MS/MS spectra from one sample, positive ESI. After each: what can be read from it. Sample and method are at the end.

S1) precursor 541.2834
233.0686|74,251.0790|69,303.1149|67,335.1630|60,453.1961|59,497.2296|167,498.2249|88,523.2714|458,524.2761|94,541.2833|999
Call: Candidate ion formulas, none certain: C29H41N4O4S+ (score 0.11, explains 81%). Losses from the precursor: H2O to 523.2714. RT 190 s.

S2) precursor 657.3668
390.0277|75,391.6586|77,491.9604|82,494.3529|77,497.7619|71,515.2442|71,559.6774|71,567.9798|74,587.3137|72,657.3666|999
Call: Best ion formula, uncertain: C28H58NaO15+. Another ion of the same compound would help confirm this. RT 210 s.

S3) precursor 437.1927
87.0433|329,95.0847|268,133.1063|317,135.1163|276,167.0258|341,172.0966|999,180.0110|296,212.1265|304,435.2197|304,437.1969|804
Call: By mass alone: 87.0433 C4H7O2+. RT 642 s.

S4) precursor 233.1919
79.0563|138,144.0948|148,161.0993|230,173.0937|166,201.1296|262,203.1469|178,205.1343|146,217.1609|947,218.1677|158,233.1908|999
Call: Best ion formula, uncertain: C16H25O+. This spectrum alone may not be enough to confirm it. Much of the strong signal is not assigned to this ion. RT 437 s.

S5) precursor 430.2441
84.0799|51 [C5H10N+ tetrahydropyridinium (piperidine type)],99.0452|71 [C5H7O2+],102.0912|96 [C5H12NO+],115.0385|111 [C5H7O3+ (piece *C(=O)CCC(=O)OC)],123.1176|181 [C9H15+],159.0663|349 [C7H11O4+ (piece *CCOC(=O)CCC(=O)OC)],172.0984|64,216.1241|999 [C10H18NO4+],217.1267|107,430.2410|69 [precursor]
Call: [M+H]+ of C21H35NO8, probably COC(=O)CCC(=O)OCCN1C(C)(C)CC(OC(=O)CCC(=O)OC)CC1(C)C. Confidence 0.75. RT 211 s.
Chance of each structure for C21H35NO8 [M+H]+: COC(=O)CCC(=O)OCCN1C(C)(C)CC(OC(=O)CCC(=O)OC)CC1(C)C: 0.75 | none of these: 0.25

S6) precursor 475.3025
251.0500|718,252.0527|169,307.1128|999 [C16H20O4P+ loss of C12H24],308.1179|178,309.1188|112,363.1761|707 [C20H28O4P+ loss of C8H16],364.1769|138,419.2368|145 [C24H36O4P+ loss of C4H8],473.1984|83,473.3585|126
Call: Tentatively bis(2,4-ditert-butylphenyl) hydrogen phosphate, CC(C)(C)c1ccc(OP(=O)(O)Oc2ccc(C(C)(C)C)cc2C(C)(C)C)c(C(C)(C)C)c1 (C28H43O4P, [M+H]+). A better scan would help confirm this. Confidence 0.50. RT 523 s.
Chance of each structure for C28H43O4P [M+H]+: bis(2,4-ditert-butylphenyl) hydrogen phosphate, CC(C)(C)c1ccc(OP(=O)(O)Oc2ccc(C(C)(C)C)cc2C(C)(C)C)c(C(C)(C)C)c1: 0.50 | none of these: 0.50

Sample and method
Source given for the study: environmental samples
MS platform: maXis
Preparation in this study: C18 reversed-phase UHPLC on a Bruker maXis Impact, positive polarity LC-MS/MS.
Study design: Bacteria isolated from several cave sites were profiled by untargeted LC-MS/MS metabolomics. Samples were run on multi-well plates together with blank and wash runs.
Material: bacterial isolate
Setting: cave
Dataset: Cave Bacteria Metabolic Profiling
